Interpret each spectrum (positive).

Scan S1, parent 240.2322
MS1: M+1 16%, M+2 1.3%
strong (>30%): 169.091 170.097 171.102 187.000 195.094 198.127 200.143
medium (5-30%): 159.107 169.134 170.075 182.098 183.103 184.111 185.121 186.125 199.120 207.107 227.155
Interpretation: No annotation. RT 0.3 min. CE 15.

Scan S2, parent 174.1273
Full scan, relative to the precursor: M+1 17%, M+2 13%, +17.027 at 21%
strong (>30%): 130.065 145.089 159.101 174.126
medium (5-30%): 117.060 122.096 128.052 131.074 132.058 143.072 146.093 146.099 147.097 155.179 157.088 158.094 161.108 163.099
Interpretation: C12H16N+; most likely C12H15N as [M+H]+. No structure assigned. RT 0.4 min. CE 15.

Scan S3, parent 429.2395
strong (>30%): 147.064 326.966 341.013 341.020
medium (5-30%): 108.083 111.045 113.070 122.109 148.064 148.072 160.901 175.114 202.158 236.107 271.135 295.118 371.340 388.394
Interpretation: Fragments with one fitting formula: 111.045 C6H7O2+. The spectrum may be mixed. RT 0.7 min. CE 15.

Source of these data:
Mass spectrometer: Waters SYNAPT G2-S
